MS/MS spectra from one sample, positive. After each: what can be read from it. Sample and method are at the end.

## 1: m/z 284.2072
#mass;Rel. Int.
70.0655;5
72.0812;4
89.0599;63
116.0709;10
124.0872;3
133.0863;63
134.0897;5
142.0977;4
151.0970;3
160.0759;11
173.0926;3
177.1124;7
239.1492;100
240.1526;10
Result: [M+NH4]+ of C12H26O6; best candidate, uncertain: 3,6,9,12,15-Pentaoxaheptadecan-1-ol, CCOCCOCCOCCOCCOCCO. Class: Organooxygen compounds. Confidence 0.53. tR 1.1 min.
Ranked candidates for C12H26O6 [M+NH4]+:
  3,6,9,12,15-Pentaoxaheptadecan-1-ol, CCOCCOCCOCCOCCOCCO, p=53%
  something else, p=47%
Annotated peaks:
  m/z 239.1492 C10H23O6+ loss of C2H7N
  m/z 133.0863 C6H13O3+
  m/z 89.0599 C4H9O2+

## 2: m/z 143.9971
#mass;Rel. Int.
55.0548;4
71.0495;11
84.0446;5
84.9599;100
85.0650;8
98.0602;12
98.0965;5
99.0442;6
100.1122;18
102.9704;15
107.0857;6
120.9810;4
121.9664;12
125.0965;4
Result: No confident formula. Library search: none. tR 1.3 min.

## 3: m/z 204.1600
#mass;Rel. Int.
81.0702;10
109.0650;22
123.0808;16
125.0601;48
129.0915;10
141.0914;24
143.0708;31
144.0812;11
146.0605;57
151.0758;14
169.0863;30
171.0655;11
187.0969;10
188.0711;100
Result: Best ion formula, uncertain: C10H22NO3+. The call may need more than this one scan. Some main peaks are unassigned, so the spectrum may be mixed. tR 1.2 min.

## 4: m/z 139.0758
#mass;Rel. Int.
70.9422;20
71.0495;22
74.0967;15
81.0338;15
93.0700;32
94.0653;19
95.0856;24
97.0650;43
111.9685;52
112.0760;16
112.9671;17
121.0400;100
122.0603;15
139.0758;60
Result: Composition C8H11O2+; not identified further. tR 1.0 min.

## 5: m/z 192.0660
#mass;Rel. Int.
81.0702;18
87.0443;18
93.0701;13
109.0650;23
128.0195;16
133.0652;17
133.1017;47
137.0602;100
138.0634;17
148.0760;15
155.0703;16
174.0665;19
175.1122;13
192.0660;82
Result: Best ion formula, uncertain: C10H10NO3+. Possibly formed in the source. Confidence 0.87. tR 1.1 min.
Annotated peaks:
  m/z 192.0660 C10H10NO3+ precursor
  m/z 148.0760 C9H10NO+ loss of CO2
  m/z 137.0602 C8H9O2+ loss of C2HNO
  m/z 133.0652 C9H9O+ loss of CHNO2
  m/z 109.0650 C7H9O+ loss of C3HNO2
  m/z 93.0701 C7H9+ loss of C3HNO3
  m/z 87.0443 C4H7O2+

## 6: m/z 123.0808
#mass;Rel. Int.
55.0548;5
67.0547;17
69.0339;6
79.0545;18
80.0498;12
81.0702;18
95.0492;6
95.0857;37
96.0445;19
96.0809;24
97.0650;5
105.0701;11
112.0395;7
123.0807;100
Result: Ion C8H11O+, likely [M+H]+ of C8H10O; structure open. Confidence 0.73. tR 1.2 min.
Annotated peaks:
  m/z 123.0807 C8H11O+ precursor
  m/z 105.0701 C8H9+ loss of H2O
  m/z 97.0650 C6H9O+ loss of C2H2
  m/z 95.0857 C7H11+ loss of CO
  m/z 95.0492 C6H7O+ loss of C2H4
  m/z 81.0702 C6H9+ loss of C2H2O
  m/z 79.0545 C6H7+ loss of C2H4O
  m/z 69.0339 C4H5O+ loss of C4H6
  m/z 67.0547 C5H7+ loss of C3H4O
  m/z 55.0548 C4H7+ loss of C4H4O

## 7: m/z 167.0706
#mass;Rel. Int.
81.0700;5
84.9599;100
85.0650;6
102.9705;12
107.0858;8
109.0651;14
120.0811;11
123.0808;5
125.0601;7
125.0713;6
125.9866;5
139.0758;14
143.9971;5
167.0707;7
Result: Losses from the precursor: CO to 139.0758. Low-mass fragments fit 139.0758 C8H11O2+, 125.0713 C6H9N2O+, 125.0601 C7H9O2+, 109.0651 C7H9O+, 107.0858 C8H11+, 85.0650 C5H9O+. No confident formula. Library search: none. tR 1.1 min.

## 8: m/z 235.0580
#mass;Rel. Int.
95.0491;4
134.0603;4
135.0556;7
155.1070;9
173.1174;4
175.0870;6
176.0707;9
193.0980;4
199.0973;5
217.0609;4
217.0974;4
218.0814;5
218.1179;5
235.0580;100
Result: Low-mass fragments fit 95.0491 C6H7O+. No confident formula. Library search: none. tR 1.0 min.

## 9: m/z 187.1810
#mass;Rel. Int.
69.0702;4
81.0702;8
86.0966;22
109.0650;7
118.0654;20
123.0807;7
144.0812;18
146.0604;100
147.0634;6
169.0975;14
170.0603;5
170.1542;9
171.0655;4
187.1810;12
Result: Ion C10H23N2O+, likely [M+H]+ of C10H22N2O; structure open. Some main peaks are unassigned, so the spectrum may be mixed. tR 1.1 min.

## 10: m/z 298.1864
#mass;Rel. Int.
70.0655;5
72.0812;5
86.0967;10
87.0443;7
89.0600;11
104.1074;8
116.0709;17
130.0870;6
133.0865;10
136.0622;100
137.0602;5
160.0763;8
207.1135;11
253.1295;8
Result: Best ion formula, uncertain: C12H28NO7+. A better scan would help confirm this. Some main peaks are unassigned, so the spectrum may be mixed. tR 1.2 min.

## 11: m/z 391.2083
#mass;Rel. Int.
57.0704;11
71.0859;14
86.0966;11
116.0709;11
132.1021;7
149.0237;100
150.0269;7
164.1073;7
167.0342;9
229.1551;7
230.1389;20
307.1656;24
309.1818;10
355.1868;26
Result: Best ion formula, uncertain: C17H31N2O8+. The call may need more than this one scan. Confidence 0.69. tR 1.2 min.
Annotated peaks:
  m/z 355.1868 C17H27N2O6+ loss of 2 H2O
  m/z 309.1818 C16H25N2O4+ loss of CH6O4
  m/z 307.1656 C16H23N2O4+ loss of CH8O4
  m/z 230.1389 C11H20NO4+
  m/z 229.1551 C11H21N2O3+
  m/z 167.0342 C8H7O4+
  m/z 164.1073 C10H14NO+
  m/z 149.0237 C8H5O3+
  m/z 132.1021 C6H14NO2+
  m/z 116.0709 C5H10NO2+
  m/z 86.0966 C5H12N+
  m/z 71.0859 C5H11+
  m/z 57.0704 C4H9+

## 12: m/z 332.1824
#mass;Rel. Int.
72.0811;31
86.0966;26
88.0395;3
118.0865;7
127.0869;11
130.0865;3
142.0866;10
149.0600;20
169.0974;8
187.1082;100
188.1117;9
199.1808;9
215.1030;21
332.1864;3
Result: Tentatively Asp-Val-Val, CC(C)C(NC(=O)C(NC(=O)C(N)CC(=O)O)C(C)C)C(=O)O or a related isomer (C14H25N3O6, [M+H]+). Class: Polypeptides. Confidence 0.63. tR 1.1 min.
Ranked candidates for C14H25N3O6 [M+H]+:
  Asp-Val-Val, CC(C)C(NC(=O)C(NC(=O)C(N)CC(=O)O)C(C)C)C(=O)O, p=63%
  something else, p=37%
Annotated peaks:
  m/z 215.1030 C9H15N2O4+
  m/z 199.1808 C11H23N2O+
  m/z 187.1082 C8H15N2O3+
  m/z 169.0974 C8H13N2O2+
  m/z 149.0600 C9H9O2+
  m/z 142.0866 C7H12NO2+
  m/z 127.0869 C6H11N2O+
  m/z 118.0865 C5H12NO2+
  m/z 86.0966 C5H12N+
  m/z 72.0811 C4H10N+

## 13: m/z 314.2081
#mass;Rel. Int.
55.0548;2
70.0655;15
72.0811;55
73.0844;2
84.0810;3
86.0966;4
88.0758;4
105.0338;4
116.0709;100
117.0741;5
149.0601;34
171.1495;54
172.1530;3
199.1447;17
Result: Tentatively Val-Val-Pro, CC(C)C(N)C(=O)NC(C(=O)N1CCCC1C(=O)O)C(C)C or a related isomer (C15H27N3O4, [M+H]+). Class: Carboxylic acids and derivatives. Confidence 0.60. tR 1.0 min.
Ranked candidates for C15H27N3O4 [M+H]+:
  Val-Val-Pro, CC(C)C(N)C(=O)NC(C(=O)N1CCCC1C(=O)O)C(C)C, p=60%
  something else, p=40%
Annotated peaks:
  m/z 199.1447 C10H19N2O2+
  m/z 171.1495 C9H19N2O+
  m/z 149.0601 C9H9O2+
  m/z 116.0709 C5H10NO2+
  m/z 86.0966 C5H12N+
  m/z 72.0811 C4H10N+
  m/z 70.0655 C4H8N+

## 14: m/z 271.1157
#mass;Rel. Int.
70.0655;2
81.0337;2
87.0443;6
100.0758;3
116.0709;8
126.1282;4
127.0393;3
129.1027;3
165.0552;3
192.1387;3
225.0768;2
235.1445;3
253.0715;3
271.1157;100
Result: Low-mass fragments fit 129.1027 C6H13N2O+, 116.0709 C5H10NO2+, 100.0758 C5H10NO+, 87.0443 C4H7O2+, 81.0337 C5H5O+, 70.0655 C4H8N+. No confident formula. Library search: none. tR 1.1 min.

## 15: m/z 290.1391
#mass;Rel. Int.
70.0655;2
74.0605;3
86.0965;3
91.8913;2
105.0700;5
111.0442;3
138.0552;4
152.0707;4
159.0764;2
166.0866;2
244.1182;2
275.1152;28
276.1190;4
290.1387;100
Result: Ion C16H20NO4+, likely [M+H]+ of C16H19NO4; structure open. Confidence 0.85. tR 1.2 min.
Ranked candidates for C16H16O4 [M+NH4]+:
  Vestitol, COc1ccc(C2COc3cc(O)ccc3C2)c(O)c1, p=12%
  something else, p=88%
Annotated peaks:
  m/z 290.1387 C16H20NO4+ precursor
  m/z 275.1152 C15H17NO4+•
  m/z 166.0866 C9H12NO2+
  m/z 152.0707 C8H10NO2+
  m/z 138.0552 C7H8NO2+
  m/z 111.0442 C6H7O2+
  m/z 105.0700 C8H9+
  m/z 86.0965 C5H12N+
  m/z 74.0605 C3H8NO+
  m/z 70.0655 C4H8N+

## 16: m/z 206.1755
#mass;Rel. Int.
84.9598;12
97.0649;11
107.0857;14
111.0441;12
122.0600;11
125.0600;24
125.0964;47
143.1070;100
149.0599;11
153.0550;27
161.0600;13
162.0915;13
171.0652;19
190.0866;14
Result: Ion C10H24NO3+, likely [M+NH4]+ of C10H20O3; structure open. tR 1.0 min.

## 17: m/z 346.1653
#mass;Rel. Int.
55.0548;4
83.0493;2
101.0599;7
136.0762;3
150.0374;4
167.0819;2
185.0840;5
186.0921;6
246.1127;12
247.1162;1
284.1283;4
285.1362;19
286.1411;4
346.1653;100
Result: Best ion formula, uncertain: C19H24NO5+. A better scan would help confirm this. Confidence 0.70. tR 1.2 min.
Annotated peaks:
  m/z 346.1653 C19H24NO5+ precursor
  m/z 285.1362 C17H19NO3+•
  m/z 284.1283 C17H18NO3+ loss of C2H6O2
  m/z 246.1127 C14H16NO3+
  m/z 186.0921 C12H12NO+
  m/z 185.0840 C12H11NO+•
  m/z 136.0762 C8H10NO+
  m/z 101.0599 C5H9O2+
  m/z 83.0493 C5H7O+
  m/z 55.0548 C4H7+

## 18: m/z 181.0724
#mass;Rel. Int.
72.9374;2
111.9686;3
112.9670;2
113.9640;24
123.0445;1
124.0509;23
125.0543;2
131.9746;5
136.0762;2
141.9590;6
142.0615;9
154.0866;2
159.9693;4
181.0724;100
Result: Composition C7H9N4O2+; not identified further. tR 1.1 min.

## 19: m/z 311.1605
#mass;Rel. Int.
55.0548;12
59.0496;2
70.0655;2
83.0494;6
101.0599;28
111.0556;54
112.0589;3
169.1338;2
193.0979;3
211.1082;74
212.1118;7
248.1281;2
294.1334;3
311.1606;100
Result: Composition C15H23N2O5+; not identified further. Class: Carboxylic acids and derivatives. A better scan would help confirm this. Confidence 0.94. tR 1.2 min.
Annotated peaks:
  m/z 311.1606 C15H23N2O5+ precursor
  m/z 211.1082 C10H15N2O3+
  m/z 111.0556 C5H7N2O+
  m/z 101.0599 C5H9O2+
  m/z 83.0494 C5H7O+
  m/z 55.0548 C4H7+

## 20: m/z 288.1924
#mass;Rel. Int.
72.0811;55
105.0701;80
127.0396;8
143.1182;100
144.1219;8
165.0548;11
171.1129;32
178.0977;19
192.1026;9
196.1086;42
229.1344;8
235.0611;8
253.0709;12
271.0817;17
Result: Ion C13H26N3O4+, likely [M+H]+ of C13H25N3O4; structure open. A better scan would help confirm this. Confidence 0.88. tR 1.0 min.
Ranked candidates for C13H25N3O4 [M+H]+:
  Ala-Val-Val, CC(N)C(=O)NC(C(=O)NC(C(=O)O)C(C)C)C(C)C, p=41%
  something else, p=59%
Annotated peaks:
  m/z 192.1026 C11H14NO2+ loss of C2H12N2O2
  m/z 171.1129 C8H15N2O2+
  m/z 143.1182 C7H15N2O+
  m/z 127.0396 C6H7O3+
  m/z 105.0701 C8H9+
  m/z 72.0811 C4H10N+

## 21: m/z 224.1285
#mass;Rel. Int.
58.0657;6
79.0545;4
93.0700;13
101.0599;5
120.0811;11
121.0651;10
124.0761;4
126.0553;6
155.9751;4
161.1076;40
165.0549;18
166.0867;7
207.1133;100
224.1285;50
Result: Composition C12H18NO3+; not identified further. A better scan would help confirm this. Some main peaks are unassigned, so the spectrum may be mixed. tR 1.1 min.

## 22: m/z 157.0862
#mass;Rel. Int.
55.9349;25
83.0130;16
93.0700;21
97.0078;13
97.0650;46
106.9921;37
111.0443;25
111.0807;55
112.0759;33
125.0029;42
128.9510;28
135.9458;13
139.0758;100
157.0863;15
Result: Ion C8H13O3+, likely [M+H]+ of C8H12O3; structure open. Confidence 0.83. tR 1.0 min.
Annotated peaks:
  m/z 157.0863 C8H13O3+ precursor
  m/z 139.0758 C8H11O2+ loss of H2O
  m/z 111.0807 C7H11O+ loss of CH2O2
  m/z 111.0443 C6H7O2+ loss of C2H6O
  m/z 97.0650 C6H9O+ loss of C2H4O2
  m/z 93.0700 C7H9+ loss of CH2O2 + H2O
  m/z 83.0130 C4H3O2+ loss of C4H10O

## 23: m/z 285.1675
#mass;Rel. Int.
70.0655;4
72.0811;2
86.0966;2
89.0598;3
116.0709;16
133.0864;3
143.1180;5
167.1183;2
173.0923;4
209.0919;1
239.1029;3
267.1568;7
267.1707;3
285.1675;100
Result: Losses from the precursor: H2O to 267.1568. Formula candidates: C11H21N6O3+ 0.88. The first would be C11H20N6O3 as [M+H]+. Assuming C11H21N6O3+: peaks explained: 267.1568 C11H19N6O2+, 173.0923 C7H13N2O3+, 167.1183 C9H15N2O+, 143.1180 C7H15N2O+, 116.0709 C5H10NO2+, 86.0966 C5H12N+, 72.0811 C4H10N+, 70.0655 C4H8N+. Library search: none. tR 1.1 min.

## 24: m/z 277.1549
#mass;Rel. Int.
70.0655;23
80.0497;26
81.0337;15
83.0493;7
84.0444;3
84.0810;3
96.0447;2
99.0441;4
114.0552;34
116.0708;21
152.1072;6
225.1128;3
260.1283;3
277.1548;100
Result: [M]+ of C15H21N2O3; best candidate, uncertain: O=C(O)C1CCCN1C(=O)CCCC[n+]1ccccc1. Class: Carboxylic acids and derivatives. A better scan would help confirm this. Confidence 0.64. tR 1.2 min.
Ranked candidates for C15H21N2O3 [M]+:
  O=C(O)C1CCCN1C(=O)CCCC[n+]1ccccc1, p=64%
  something else, p=36%
Annotated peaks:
  m/z 277.1548 C15H21N2O3+ precursor
  m/z 260.1283 C15H18NO3+ loss of NH3
  m/z 152.1072 C9H14NO+
  m/z 116.0708 C5H10NO2+
  m/z 114.0552 C5H8NO2+
  m/z 99.0441 C5H7O2+
  m/z 96.0447 C5H6NO+
  m/z 84.0810 C5H10N+
  m/z 84.0444 C4H6NO+
  m/z 83.0493 C5H7O+
  m/z 81.0337 C5H5O+
  m/z 80.0497 C5H6N+
  m/z 70.0655 C4H8N+

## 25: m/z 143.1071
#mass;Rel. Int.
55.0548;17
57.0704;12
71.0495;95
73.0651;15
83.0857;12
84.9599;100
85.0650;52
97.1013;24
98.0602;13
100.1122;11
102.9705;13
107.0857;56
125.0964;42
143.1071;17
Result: Ion C8H15O2+, likely [M+H]+ of C8H14O2; structure open. Confidence 0.87. tR 1.1 min.
Annotated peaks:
  m/z 143.1071 C8H15O2+ precursor
  m/z 125.0964 C8H13O+ loss of H2O
  m/z 107.0857 C8H11+ loss of 2 H2O
  m/z 97.1013 C7H13+ loss of CH2O2
  m/z 85.0650 C5H9O+ loss of C3H6O
  m/z 83.0857 C6H11+ loss of C2H4O2
  m/z 73.0651 C4H9O+ loss of C4H6O
  m/z 71.0495 C4H7O+ loss of C4H8O
  m/z 57.0704 C4H9+ loss of C4H6O2
  m/z 55.0548 C4H7+ loss of C4H8O2

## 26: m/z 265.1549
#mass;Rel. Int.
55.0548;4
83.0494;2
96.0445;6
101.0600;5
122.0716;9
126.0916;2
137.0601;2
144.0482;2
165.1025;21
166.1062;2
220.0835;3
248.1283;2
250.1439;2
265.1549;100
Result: Best ion formula, uncertain: C14H21N2O3+. Confidence 0.86. tR 1.0 min.
Annotated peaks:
  m/z 265.1549 C14H21N2O3+ precursor
  m/z 248.1283 C14H18NO3+ loss of NH3
  m/z 165.1025 C9H13N2O+
  m/z 137.0601 C8H9O2+
  m/z 126.0916 C7H12NO+
  m/z 101.0600 C5H9O2+
  m/z 96.0445 C5H6NO+
  m/z 83.0494 C5H7O+
  m/z 55.0548 C4H7+

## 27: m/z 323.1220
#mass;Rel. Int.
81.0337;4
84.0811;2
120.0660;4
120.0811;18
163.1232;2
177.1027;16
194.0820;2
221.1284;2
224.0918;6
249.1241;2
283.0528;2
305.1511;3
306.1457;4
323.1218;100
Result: Best ion formula, uncertain: C13H20N2NaO6+. This ion alone may not settle the call. Confidence 0.51. tR 1.0 min.
Annotated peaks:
  m/z 323.1218 C13H20N2NaO6+ precursor
  m/z 249.1241 C13H17N2O3+ loss of H3NaO3
  m/z 224.0918 C11H14NO4+ loss of C2H6NNaO2
  m/z 221.1284 C12H17N2O2+
  m/z 194.0820 C10H12NO3+
  m/z 177.1027 C10H13N2O+
  m/z 163.1232 C10H15N2+
  m/z 120.0811 C8H10N+
  m/z 120.0660 C4H10NO3+
  m/z 84.0811 C5H10N+
  m/z 81.0337 C5H5O+

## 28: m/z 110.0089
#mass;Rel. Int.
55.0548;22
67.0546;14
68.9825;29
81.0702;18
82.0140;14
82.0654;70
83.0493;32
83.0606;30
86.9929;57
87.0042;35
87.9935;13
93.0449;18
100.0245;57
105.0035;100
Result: Reads as magnesium adduct ion (MgC3H4NO2+). Confidence 0.79. tR 1.3 min.

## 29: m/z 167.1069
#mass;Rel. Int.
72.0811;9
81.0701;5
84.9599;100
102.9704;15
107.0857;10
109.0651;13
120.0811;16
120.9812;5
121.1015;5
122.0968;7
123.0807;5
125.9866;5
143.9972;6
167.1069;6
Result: Losses from the precursor: C2H4O2 to 107.0857. Low-mass fragments fit 123.0807 C8H11O+, 122.0968 C8H12N+, 121.1015 C9H13+, 120.0811 C8H10N+, 109.0651 C7H9O+, 107.0857 C8H11+, 81.0701 C6H9+, 72.0811 C4H10N+. No confident formula. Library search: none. tR 1.0 min.

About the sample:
Sample origin: Homo sapiens
Mass spectrometer: Q Exactive
Study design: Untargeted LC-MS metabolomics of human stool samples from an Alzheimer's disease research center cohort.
Sample metadata: material: stool
Dataset: U19 Stanford ADRC Samples
Tags: metabolomics, stool samples
Accession: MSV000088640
